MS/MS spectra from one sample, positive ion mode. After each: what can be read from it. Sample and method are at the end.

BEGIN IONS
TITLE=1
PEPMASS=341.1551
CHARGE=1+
341.1568 100 C15H26NaO7+ precursor
137.0597 57 C8H9O2+
243.1376 13
291.1017 12
289.1434 10
225.1278 10
308.0997 9
187.0753 8 C12H11O2+ loss of C3H15NaO5
217.0867 7 C13H13O3+ loss of C2H13NaO4
261.1481 7
161.0600 7 C10H9O2+ loss of C5H17NaO5
271.1327 6
323.1260 6
151.0753 6 C9H11O2+ loss of C6H15NaO5
305.1744 6
105.0702 6 C8H9+
175.0754 5 C11H11O2+ loss of C4H15NaO5
107.0489 5 C7H7O+
123.0803 5 C8H11O+
323.1825 5
259.1337 5
138.0630 5
END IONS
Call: Best ion formula, uncertain: C15H26NaO7+. This spectrum alone may not be enough to confirm it. Confidence 0.63. Observed at 2.7 min.

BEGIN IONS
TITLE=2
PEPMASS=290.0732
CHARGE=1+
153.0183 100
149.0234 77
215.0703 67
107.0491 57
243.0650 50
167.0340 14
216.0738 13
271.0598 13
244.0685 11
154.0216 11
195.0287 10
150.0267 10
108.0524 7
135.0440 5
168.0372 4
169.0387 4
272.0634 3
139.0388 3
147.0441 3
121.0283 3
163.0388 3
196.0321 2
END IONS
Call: Reads as calcium adduct ion (CaC10H20NO4S+). Confidence 0.51. Observed at 2.8 min.

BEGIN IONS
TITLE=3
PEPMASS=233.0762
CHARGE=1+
233.0765 100 C11H14NaO4+ precursor
203.0701 12
188.0469 8
91.0542 5 C7H7+ loss of C4H7NaO4
215.0692 5 C11H12NaO3+ loss of H2O
175.0752 5 C11H11O2+ loss of H3NaO2
147.0803 5 C10H11O+ loss of CH3NaO3
95.0854 4 C7H11+ loss of C4H3NaO4
160.0520 4 C10H8O2+•
159.1175 3
173.0962 3
145.0646 3 C10H9O+ loss of CH5NaO3
136.0756 3
123.0441 3 C7H7O2+ loss of C4H7NaO2
81.0335 3 C5H5O+ loss of C6H9NaO3
204.0739 3
117.0698 3 C9H9+ loss of C2H5NaO4
187.1110 2
81.0701 2 C6H9+ loss of C5H5NaO4
119.0856 2 C9H11+ loss of C2H3NaO4
145.1013 2
107.0488 2 C7H7O+ loss of C4H7NaO3
END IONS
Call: Best ion formula, uncertain: C11H14NaO4+. This spectrum alone may not be enough to confirm it. Confidence 0.70. Observed at 2.7 min.

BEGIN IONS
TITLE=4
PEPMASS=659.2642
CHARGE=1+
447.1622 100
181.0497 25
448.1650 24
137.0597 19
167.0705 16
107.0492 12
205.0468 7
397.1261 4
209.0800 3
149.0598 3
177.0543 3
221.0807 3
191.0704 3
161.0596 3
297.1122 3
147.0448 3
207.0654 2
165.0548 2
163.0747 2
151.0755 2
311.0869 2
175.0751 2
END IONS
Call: Candidate ion formulas, none certain: C29H43N2O15+, score 0.08. Observed at 2.9 min.

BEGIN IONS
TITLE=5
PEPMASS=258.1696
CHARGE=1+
95.0855 100 C7H11+ loss of C6H13NO4
137.0960 84 C9H13O+ loss of C4H11NO3
119.0855 75 C9H11+ loss of C4H13NO4
81.0700 70 C6H9+ loss of C7H15NO4
93.0699 65 C7H9+ loss of C6H15NO4
109.1012 61 C8H13+ loss of C5H11NO4
71.0494 59 C4H7O+ loss of C9H17NO3
99.0441 56 C5H7O2+ loss of C8H17NO2
67.0545 54 C5H7+ loss of C8H17NO4
121.1009 52 C9H13+ loss of C4H11NO4
147.1167 45 C11H15+ loss of C2H9NO4
213.1280 45
239.1274 43
258.1693 42 C13H24NO4+ precursor
91.0542 42 C7H7+ loss of C6H17NO4
139.1118 42 C9H15O+ loss of C4H9NO3
235.0920 41
107.0855 39 C8H11+ loss of C5H13NO4
161.1322 39 C12H17+ loss of CH7NO4
175.1482 34
69.0702 33 C5H9+ loss of C8H15NO4
133.1011 32 C10H13+ loss of C3H11NO4
END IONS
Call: C13H24NO4+; most likely C13H20O4 as [M+NH4]+. No structure assigned. Confidence 0.76. Observed at 2.9 min.

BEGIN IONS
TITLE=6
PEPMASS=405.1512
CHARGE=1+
179.0702 100 C10H11O3+
181.0494 51 C9H9O4+
147.0440 46 C9H7O2+
167.0703 46 C9H11O3+
161.0597 33 C10H9O2+
137.0596 20 C8H9O2+
203.0701 19 C12H11O3+
119.0490 18 C8H7O+
233.0804 18 C13H13O4+ loss of C8H12O4
180.0739 13
151.0755 11 C9H11O2+
55.0183 11 C3H3O+
177.0545 10 C10H9O3+
151.0391 10 C8H7O3+
133.0647 9 C9H9O+
208.0725 9
107.0491 8 C7H7O+
387.1389 8
91.0542 8 C7H7+
123.0440 7 C7H7O2+
157.0650 7 C11H9O+
209.0799 7 C11H13O4+ loss of C10H12O4
END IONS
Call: C21H25O8+; most likely C21H24O8 as [M+H]+. No structure assigned. Confidence 0.76. Observed at 2.9 min.
Ranked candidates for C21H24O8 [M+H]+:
COc1cc(C=CCO)ccc1OC(CO)C(=O)c1cc(OC)c(O)c(OC)c1 (in silico) (0.10)
Nitidanin, COc1cc(C2Oc3cc(C=CCO)cc(OC)c3OC2CO)cc(OC)c1O (0.07)
COc1cc(O)cc(C2OCC3(O)C(c4cc(OC)c(O)c(OC)c4)OCC23)c1 (0.05)
none of these (0.78)

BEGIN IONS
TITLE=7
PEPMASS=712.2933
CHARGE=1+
137.0597 100 C8H9O2+
271.0960 99 C16H15O4+
297.1114 32 C18H17O4+
327.1224 28 C19H19O5+
285.1119 18 C17H17O4+
272.0996 15
149.0598 14 C9H9O2+
309.1119 13 C19H17O4+
167.0701 13 C9H11O3+
140.0681 12
447.1617 12
161.0595 9 C10H9O2+
147.0439 8 C9H7O2+
138.0630 8
298.1158 8
265.0851 6 C17H13O3+
277.0851 6 C18H13O3+
179.0703 6 C10H11O3+
221.0598 6 C15H9O2+
107.0488 6 C7H7O+
273.1118 5 C16H17O4+
283.0955 5 C17H15O4+
END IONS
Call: C37H46NO13+; most likely C37H42O13 as [M+NH4]+. No structure assigned. Confidence 0.80. Observed at 2.8 min.

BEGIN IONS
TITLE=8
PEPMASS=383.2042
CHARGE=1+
383.2042 100 C20H31O7+ precursor
140.0681 27
365.1945 7 C20H29O6+ loss of H2O
291.1585 5 C17H23O4+ loss of C3H8O3
81.0700 4 C6H9+
285.1841 4 C19H25O2+ loss of CH6O5
342.9898 4
361.0033 3
147.0437 3 C9H7O2+
347.1854 3 C20H27O5+ loss of 2 H2O
283.1685 3 C19H23O2+ loss of CH8O5
93.0699 3 C7H9+
109.1010 3 C8H13+
95.0855 3 C7H11+
245.1526 3 C16H21O2+ loss of C4H10O5
314.9942 3
331.1889 3
243.1389 3
379.0128 2
99.0804 2 C6H11O+
367.2122 2
67.0546 2 C5H7+
END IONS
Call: Best ion formula, uncertain: C20H31O7+. Another ion of the same compound would help confirm this. Confidence 0.71. Observed at 2.8 min.

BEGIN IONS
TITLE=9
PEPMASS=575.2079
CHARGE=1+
181.0494 100 C9H9O4+
137.0594 72 C8H9O2+
207.0654 64 C11H11O4+
107.0491 53 C7H7O+
147.0441 43 C9H7O2+
575.2113 43 C27H36NaO12+ precursor
140.0682 37
85.0284 37 C4H5O2+
177.0545 32 C10H9O3+
151.0392 32 C8H7O3+
167.0700 31 C9H11O3+
123.0440 31 C7H7O2+
301.1049 27
153.0182 24 C7H5O4+
243.0649 22 C14H11O4+
283.0849 13
163.1124 13 C11H15O+
245.0454 13 C13H9O5+
179.0689 13 C8H12NaO3+
401.1842 13
209.0803 12 C11H13O4+
287.0900 12
END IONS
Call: Best ion formula, uncertain: C27H36NaO12+. This spectrum alone may not be enough to confirm it. Confidence 0.58. Observed at 2.8 min.

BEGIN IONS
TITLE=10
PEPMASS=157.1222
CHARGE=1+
69.0702 100 C5H9+ loss of C4H8O2
81.0700 51 C6H9+ loss of C3H8O2
93.0699 50 C7H9+ loss of C2H8O2
97.1012 49 C7H13+ loss of C2H4O2
121.1011 48 C9H13+ loss of 2 H2O
139.1116 46 C9H15O+ loss of H2O
95.0855 34 C7H11+ loss of C2H6O2
55.0547 34 C4H7+ loss of C5H10O2
97.0648 27 C6H9O+ loss of C3H8O
79.0544 17 C6H7+ loss of C3H10O2
67.0546 16 C5H7+ loss of C4H10O2
83.0492 14 C5H7O+ loss of C4H10O
111.1168 13 C8H15+ loss of CH2O2
57.0703 8 C4H9+ loss of C5H8O2
125.0024 7
122.1044 6
70.0735 6
57.0340 6 C3H5O+ loss of C6H12O
140.1150 5
94.0732 5
98.1044 4
71.0494 4 C4H7O+ loss of C5H10O
END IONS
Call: Tentatively Delta-nonalactone, CCCCC1CCCC(=O)O1 or a related isomer (C9H16O2, [M+H]+). Likely class: Lactones. Confidence 0.50. Observed at 2.8 min.
Ranked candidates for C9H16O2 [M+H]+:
Delta-nonalactone, CCCCC1CCCC(=O)O1 (0.19)
-Nonanolactone, CCCCCC1CCC(=O)O1 (0.14)
3-Methyl-4-octanolide, CCCCC1OC(=O)CC1C (0.05)
4-Hydroxynonenal, CCCCCC(O)C=CC=O (0.03)
none of these (0.59)

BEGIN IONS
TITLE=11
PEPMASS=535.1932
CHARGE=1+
203.0700 100 C12H11O3+
137.0597 65 C8H9O2+
161.0597 26 C10H9O2+
175.0753 22 C11H11O2+
215.0699 21 C13H11O3+
179.0701 19 C10H11O3+
233.0808 19 C13H13O4+
185.0596 18 C12H9O2+
297.1113 15 C18H17O4+
177.0547 15 C10H9O3+
147.0443 14 C9H7O2+
340.1298 12 C20H20O5+•
204.0740 12
381.1331 12 C22H21O6+ loss of C8H10O3
55.0184 11 C3H3O+
265.0847 10 C17H13O3+
323.1264 9 C20H19O4+
187.0751 9 C12H11O2+
188.0469 9
333.1117 9 C21H17O4+
337.1084 8 C20H17O5+ loss of C10H14O4
310.1187 8
END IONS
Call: Best ion formula, uncertain: C30H31O9+. Confidence 0.81. Observed at 2.8 min.
Ranked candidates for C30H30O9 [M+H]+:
COc1cc(C2Oc3c(OC)cc(C4Oc5c(OC)cc(C=CC=O)cc5C4CO)cc3C2CO)ccc1O (0.20)
none of these (0.80)

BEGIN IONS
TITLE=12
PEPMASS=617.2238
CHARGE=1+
373.1283 100 C20H21O7+
341.1021 56 C19H17O6+
151.0389 41 C8H7O3+
153.0546 34 C8H9O3+
374.1312 21
313.1060 18 C18H17O5+
355.1175 17 C20H19O6+
253.0856 15 C16H13O3+
98.9842 15
343.1175 15 C19H19O6+
167.0703 14 C9H11O3+
123.0439 14 C7H7O2+
342.1067 12
327.1220 11 C19H19O5+
311.0897 11 C18H15O5+
283.0948 10 C17H15O4+
385.1285 9 C21H21O7+
295.0949 9 C18H15O4+
267.1010 9 C17H15O3+
323.0909 8 C19H15O5+
345.1316 7 C19H21O6+
111.0441 7 C6H7O2+
END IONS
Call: C31H37O13+; most likely C31H36O13 as [M+H]+. No structure assigned. Confidence 0.87. Observed at 2.8 min.

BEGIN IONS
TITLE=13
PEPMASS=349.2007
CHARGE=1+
289.1793 100 C18H25O3+ loss of C2H4O2
243.1742 45 C17H23O+ loss of C3H6O4
153.0182 36 C7H5O4+ loss of C13H24O
349.2009 29 C20H29O5+ precursor
225.1638 24 C17H21+ loss of C3H8O5
290.1828 21
271.0598 15
345.0288 14
243.0652 14
95.0856 12 C7H11+
177.0547 12 C10H9O3+ loss of C10H20O2
151.0390 11 C8H7O3+ loss of C12H22O2
268.9966 11
289.0709 10
327.0171 10
181.0494 9 C9H9O4+ loss of C11H20O
244.1776 9
331.1892 9 C20H27O4+ loss of H2O
271.1689 8 C18H23O2+ loss of C2H6O3
207.0653 8 C11H11O4+ loss of C9H18O
149.0233 8 C8H5O3+
215.0702 8
END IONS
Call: C20H29O5+; most likely C20H28O5 as [M+H]+. No structure assigned. Confidence 0.82. Observed at 2.8 min.

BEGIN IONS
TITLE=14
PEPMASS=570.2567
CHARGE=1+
249.1120 100 C14H17O4+
137.0597 26 C8H9O2+
250.1153 16
131.0491 11 C9H7O+
107.0491 8 C7H7O+
105.0334 7 C7H5O+
209.0808 7 C11H13O4+
161.0596 7 C10H9O2+
283.0844 6
163.0752 6 C10H11O2+
167.0706 6 C9H11O3+
187.0756 5 C12H11O2+
147.0443 5 C9H7O2+
151.0387 5 C8H7O3+
179.0704 4 C10H11O3+
301.0959 4
297.1107 4
265.0835 3
239.0950 3
123.0437 3
149.0600 3
181.0488 3
END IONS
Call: Best ion formula, uncertain: C27H40NO12+. Confidence 0.57. Observed at 2.8 min.
Ranked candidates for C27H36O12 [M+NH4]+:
Lyoniside, COc1cc(C2c3c(cc(OC)c(O)c3OC)CC(CO)C2COC2OCC(O)C(O)C2O)cc(OC)c1O (0.12)
none of these (0.88)

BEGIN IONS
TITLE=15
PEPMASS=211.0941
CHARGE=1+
211.0943 100 C9H16NaO4+ precursor
98.9842 31
119.0855 20 C9H11+ loss of H5NaO4
179.0706 20
105.0698 18 C8H9+ loss of CH7NaO4
165.0909 17
91.0543 17 C7H7+ loss of C2H9NaO4
147.0805 16
93.0699 12 C7H9+ loss of C2H7NaO4
178.0580 12
95.0491 11 C6H7O+ loss of C3H9NaO3
133.1011 11
167.0704 10
81.0701 10 C6H9+ loss of C3H7NaO4
193.0859 10
107.0856 10 C8H11+ loss of CH5NaO4
81.0338 10 C5H5O+ loss of C4H11NaO3
150.0637 9
137.0597 9 C8H9O2+ loss of CH7NaO2
97.0648 9 C6H9O+ loss of C3H7NaO3
79.0545 9 C6H7+ loss of C3H9NaO4
97.1011 9 C7H13+ loss of C2H3NaO4
END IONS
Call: C9H16NaO4+; most likely C9H16O4 as [M+Na]+. No structure assigned. Confidence 0.79. Observed at 2.7 min.

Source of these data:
Species: Mus musculus
Instrument: Q Exactive
Preparation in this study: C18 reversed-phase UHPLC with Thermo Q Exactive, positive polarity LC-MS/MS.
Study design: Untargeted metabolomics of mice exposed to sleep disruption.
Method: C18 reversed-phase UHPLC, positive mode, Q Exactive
Strain: C57BL/6N
Treatment: sleep disruption (group not specified)
Title: ONR MouseStudy
